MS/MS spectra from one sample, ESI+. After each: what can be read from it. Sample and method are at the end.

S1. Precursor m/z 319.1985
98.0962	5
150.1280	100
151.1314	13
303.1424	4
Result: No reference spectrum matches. Tentative formulas, best first: C18H27N2O3+ 0.78. The first would be C18H26N2O3 as [M+H]+. Under C18H27N2O3+: main product ions: 150.1280 C10H16N+, 98.0962 C6H12N+. It comes off at 9.1 min.

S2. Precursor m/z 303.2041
122.0965	11	C8H12N+
137.1204	4
138.1281	30	C9H16N+
139.1303	5
150.1275	11	C10H16N+
166.0869	100	C9H12NO2+
167.0888	8
303.2071	21	precursor
Result: Tentative composition C18H27N2O2+. Confidence 0.80. It comes off at 9.0 min.

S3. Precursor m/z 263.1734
136.1108	7
173.1205	9
188.1440	19	C13H18N+ loss of C2H5NO2
189.1469	7
190.1219	7	C12H16NO+ loss of C3H7NO
203.1547	7	C13H19N2+ loss of C2H4O2
205.1342	100	C12H17N2O+ loss of C3H6O
206.1369	27
206.1544	19	C13H20NO+ loss of C2H3NO
245.1647	12	C15H21N2O+ loss of H2O
Result: Likely formula C15H22N2O2 ([M+H]+, ion C15H23N2O2+). Confidence 0.71. It comes off at 10.7 min.

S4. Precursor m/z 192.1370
59.0485	16	C3H7O+
72.9371	18
107.0855	25	C8H11+ loss of C4H7NO
108.0817	21	C7H10N+ loss of C5H8O
122.0964	21	C8H12N+ loss of C4H6O
149.1197	26	C10H15N+•
164.1440	100	C11H18N+ loss of CO
165.1476	19
177.1159	22	C11H15NO+•
192.1395	30	precursor
Result: Likely formula C12H17NO ([M+H]+, ion C12H18NO+). Confidence 0.83. It comes off at 10.4 min.

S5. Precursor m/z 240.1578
58.0643	10	C3H8N+
73.0645	87	C4H9O+
110.0716	4
180.1363	5
183.1206	5
192.1387	100	C12H18NO+ loss of CH4O2
193.1414	23
Result: Tentative composition C13H22NO3+. Confidence 0.70. It comes off at 10.1 min.

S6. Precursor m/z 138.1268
80.9737	50
81.0698	31	C6H9+ loss of C3H7N
82.0651	33	C5H8N+ loss of C4H8
93.0693	29	C7H9+ loss of C2H7N
96.0798	28
98.0968	23	C6H12N+ loss of C3H4
98.9842	100
121.1011	52	C9H13+ loss of NH3
122.0966	39	C8H12N+ loss of CH4
138.1270	48	precursor
Result: Likely formula C9H15N ([M+H]+, ion C9H16N+). Confidence 0.89. It comes off at 9.0 min.

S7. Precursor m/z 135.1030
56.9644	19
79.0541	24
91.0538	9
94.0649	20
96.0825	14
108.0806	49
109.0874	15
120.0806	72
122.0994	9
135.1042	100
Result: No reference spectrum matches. No confident formula. Fragments with one fitting formula: 120.0806 C8H10N+, 108.0806 C7H10N+, 94.0649 C6H8N+, 91.0538 C7H7+, 79.0541 C6H7+. Commonly read as 120.0806 (phenylalanine immonium), though other structures fit. It comes off at 9.9 min.

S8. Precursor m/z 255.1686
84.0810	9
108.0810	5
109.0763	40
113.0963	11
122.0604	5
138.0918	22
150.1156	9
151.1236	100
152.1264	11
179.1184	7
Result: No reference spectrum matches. Tentative formulas, best first: C13H23N2O3+ 0.35. Fragments with one fitting formula: 113.0963 C7H13O+, 84.0810 C5H10N+. It comes off at 10.2 min.

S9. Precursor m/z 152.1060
55.0541	17	C4H7+ loss of C5H7NO
72.9372	17
91.0544	16	C7H7+ loss of C2H7NO
94.0649	14	C6H8N+ loss of C3H6O
107.0857	26	C8H11+ loss of CH3NO
109.0882	22
124.1121	100	C8H14N+ loss of CO
125.1161	23
137.0835	27	C8H11NO+•
152.1070	45	precursor
Result: Likely formula C9H13NO ([M+H]+, ion C9H14NO+). Confidence 0.82. It comes off at 9.2 min.

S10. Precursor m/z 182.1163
58.0644	13	C3H8N+
59.0487	14	C3H7O+
96.0804	24	C6H10N+ loss of C4H6O2
97.9688	18
98.9846	100
112.0760	48	C6H10NO+ loss of C4H6O
122.0964	24	C8H12N+ loss of C2H4O2
136.1113	19	C9H14N+ loss of CH2O2
140.1068	16	C8H14NO+ loss of C2H2O
182.1182	27	precursor
Result: Likely formula C10H15NO2 ([M+H]+, ion C10H16NO2+). Confidence 0.90. It comes off at 10.4 min.

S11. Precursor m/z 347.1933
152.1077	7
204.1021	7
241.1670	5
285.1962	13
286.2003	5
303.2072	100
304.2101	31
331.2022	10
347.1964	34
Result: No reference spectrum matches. No confident formula. Mass differences fit CO2 to 303.2072. Fragments with one fitting formula: 152.1077 C9H14NO+. It comes off at 10.6 min.

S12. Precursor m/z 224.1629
73.0646	53	C4H9O+
97.9690	100
98.9844	17
101.9502	16
109.0880	35
110.0954	17
138.0916	26	C8H12NO+ loss of C5H10O
150.0917	25	C9H12NO+ loss of C4H10O
188.1441	63	C13H18N+ loss of 2 H2O
206.1542	38	C13H20NO+ loss of H2O
Result: Likely formula C13H21NO2 ([M+H]+, ion C13H22NO2+). Confidence 0.95. It comes off at 10.3 min.

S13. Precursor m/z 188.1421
107.0856	24	C8H11+ loss of C5H7N
108.0812	25	C7H10N+ loss of C6H8
109.0882	74
122.0963	25	C8H12N+ loss of C5H6
149.1189	22
158.0955	24
164.1444	97
172.1118	22	C12H14N+ loss of CH4
173.1203	32	C12H15N+•
188.1444	100	precursor
Result: Tentative composition C13H18N+. Confidence 0.80. It comes off at 10.6 min.

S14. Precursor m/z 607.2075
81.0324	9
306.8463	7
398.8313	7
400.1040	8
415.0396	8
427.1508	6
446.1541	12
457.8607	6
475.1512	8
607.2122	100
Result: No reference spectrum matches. No confident formula. Mass differences fit C6H12O6 to 427.1508. It comes off at 9.3 min.

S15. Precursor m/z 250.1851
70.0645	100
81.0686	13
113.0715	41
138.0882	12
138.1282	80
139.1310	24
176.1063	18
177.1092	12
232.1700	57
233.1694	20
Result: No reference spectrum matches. No confident formula. It comes off at 9.3 min.

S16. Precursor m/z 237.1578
57.0699	10	C4H9+
58.0646	5	C3H8N+
84.0799	4	C5H10N+
97.0650	4	C6H9O+
111.0447	9	C6H7O2+
134.0966	4	C9H12N+
179.1183	10	C10H15N2O+ loss of C3H6O
180.1018	4	C10H14NO2+ loss of C3H7N
219.1512	5
237.1599	100	precursor
Result: Tentative composition C13H21N2O2+. Confidence 0.82. It comes off at 8.8 min.

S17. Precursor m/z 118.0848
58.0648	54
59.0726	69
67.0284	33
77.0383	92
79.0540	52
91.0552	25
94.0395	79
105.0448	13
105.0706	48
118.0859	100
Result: Tentative composition C5H12NO2+. May be an in-source fragment. Some main peaks are unassigned, so the spectrum may be mixed. It comes off at 8.9 min.

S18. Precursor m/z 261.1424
57.0697	9	C4H9+
84.0445	61	C4H6NO+
86.0964	100	C5H12N+
130.0511	9
132.1022	18	C6H14NO2+
150.1278	10	C10H16N+
204.1009	10
219.1237	9	C10H19O5+ loss of CH2N2
244.1792	8
245.1647	14
Result: Tentatively gamma-Glutamylleucine, CC(C)CC(NC(=O)CCC(N)C(=O)O)C(=O)O or a related isomer (C11H20N2O5, [M+H]+). Likely class: Carboxylic acids and derivatives. Confidence 0.57. It comes off at 9.8 min.
Chance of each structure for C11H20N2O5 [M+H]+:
- gamma-Glu-Ile, CCC(C)C(NC(=O)CCC(N)C(=O)O)C(=O)O 29%
- gamma-Glutamylleucine, CC(C)CC(NC(=O)CCC(N)C(=O)O)C(=O)O 27%
- Glu-Leu, CC(C)CC(NC(=O)C(N)CCC(=O)O)C(=O)O 4%
- something else 40%

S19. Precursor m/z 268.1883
110.0960	14	C7H12N+
124.1133	9
149.1210	10
150.1281	100	C10H16N+
152.1082	25
174.1289	17
177.1153	25	C11H15NO+•
192.1391	61	C12H18NO+ loss of C3H8O2
210.1495	16	C12H20NO2+ loss of C3H6O
250.1785	16
Result: Likely formula C15H25NO3 ([M+H]+, ion C15H26NO3+). Confidence 0.72. It comes off at 10.4 min.

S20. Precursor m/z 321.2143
113.0947	9
190.1218	8	C12H16NO+
213.0719	7
251.1371	7
262.1784	10
277.0762	9
288.1850	12
303.2064	100	C18H27N2O2+ loss of H2O
304.2089	32
321.2174	65	precursor
Result: Likely formula C18H28N2O3 ([M+H]+, ion C18H29N2O3+). Confidence 0.80. It comes off at 10.8 min.

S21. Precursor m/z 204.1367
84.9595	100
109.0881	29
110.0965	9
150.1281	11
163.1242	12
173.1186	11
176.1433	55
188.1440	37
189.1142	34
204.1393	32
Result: Tentative composition C13H18NO+. It comes off at 10.7 min.

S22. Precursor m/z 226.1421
58.0650	86	C3H8N+
59.0489	45	C3H7O+
72.0444	49	C3H6NO+
84.0438	45	C4H6NO+
112.1124	56	C7H14N+
114.0906	53	C6H12NO+
124.0769	49
138.0915	60	C8H12NO+ loss of C4H8O2
152.1073	47	C9H14NO+ loss of C3H6O2
226.1434	100	precursor
Result: Likely formula C12H19NO3 ([M+H]+, ion C12H20NO3+). Confidence 0.71. It comes off at 8.9 min.

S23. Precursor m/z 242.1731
73.0646	100	C4H9O+
74.0678	30
113.0944	18
115.9792	10
116.9761	8
120.0802	8	C8H10N+
154.1232	12	C9H16NO+ loss of C4H8O2
155.1213	8
166.1224	15	C10H16NO+ loss of C3H8O2
180.1433	10
Result: Tentative composition C13H24NO3+. Confidence 0.85. It comes off at 10.2 min.

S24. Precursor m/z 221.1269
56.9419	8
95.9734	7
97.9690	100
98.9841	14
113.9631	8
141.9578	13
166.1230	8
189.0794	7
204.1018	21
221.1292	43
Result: Tentative composition C12H17N2O2+. Some main peaks are unassigned, so the spectrum may be mixed. It comes off at 9.2 min.

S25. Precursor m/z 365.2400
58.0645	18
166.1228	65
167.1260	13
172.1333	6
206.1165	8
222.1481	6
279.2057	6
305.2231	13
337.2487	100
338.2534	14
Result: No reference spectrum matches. Tentative formulas, best first: C20H33N2O4+ 0.40. Mass differences fit CO to 337.2487, C2H4O2 to 305.2231. Fragments with one fitting formula: 166.1228 C10H16NO+, 58.0645 C3H8N+. It comes off at 10.2 min.

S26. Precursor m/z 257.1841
98.0963	28	C6H12N+
113.0961	100	C7H13O+
114.0994	18
125.1065	8	C7H13N2+
140.0681	15
145.0967	14	C6H13N2O2+
185.1272	9
225.1587	17	C12H21N2O2+ loss of CH4O
244.1568	8
257.1866	14	precursor
Result: Tentative composition C13H25N2O3+. Confidence 0.54. It comes off at 10.2 min.

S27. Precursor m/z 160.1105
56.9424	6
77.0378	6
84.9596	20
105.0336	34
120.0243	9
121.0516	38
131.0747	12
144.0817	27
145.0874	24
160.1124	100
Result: Tentative composition C11H14N+. It comes off at 9.0 min.

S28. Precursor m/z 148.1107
67.0539	13	C5H7+ loss of C5H7N
107.0728	11	C7H9N+•
120.0804	11	C8H10N+ loss of C2H4
122.0966	17	C8H12N+ loss of C2H2
132.0815	10	C9H10N+ loss of CH4
133.0968	8
134.0992	8
135.1044	100	C9H13N+•
136.1089	9
148.1119	25	precursor
Result: Tentative composition C10H14N+. Confidence 0.65. It comes off at 9.9 min.

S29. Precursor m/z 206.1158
59.0487	19	C3H7O+
84.9596	43
110.0966	11	C7H12N+ loss of C5H4O2
124.1122	65	C8H14N+ loss of C4H2O2
143.0857	8	C11H11+ loss of CH5NO2
152.1075	100	C9H14NO+ loss of C3H2O
163.0629	9
171.0817	10
189.0912	7	C12H13O2+ loss of NH3
206.1176	34	precursor
Result: Likely formula C12H15NO2 ([M+H]+, ion C12H16NO2+). Confidence 0.85. It comes off at 9.2 min.

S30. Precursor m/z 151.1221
68.0500	16	C4H6N+ loss of C5H9N
72.9369	15
79.0549	9	C6H7+ loss of C3H8N2
94.0643	8	C6H8N+ loss of C3H7N
95.0732	13
109.0763	100	C6H9N2+ loss of C3H6
110.0800	11
124.1122	24	C8H14N+ loss of HCN
134.1009	9
151.1236	19	precursor
Result: Likely formula C9H14N2 ([M+H]+, ion C9H15N2+). Confidence 0.80. It comes off at 10.3 min.

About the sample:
Species: Streptomyces sp.
Study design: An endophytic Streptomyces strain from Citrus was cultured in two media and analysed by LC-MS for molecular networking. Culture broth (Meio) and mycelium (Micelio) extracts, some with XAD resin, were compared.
Sample: strain: CBMAI 2043; material: mycelium
Dataset: Endophytic Streptomyces sp. CBMAI 2043
Keywords: Streptomyces, endophytic, Citrus
MassIVE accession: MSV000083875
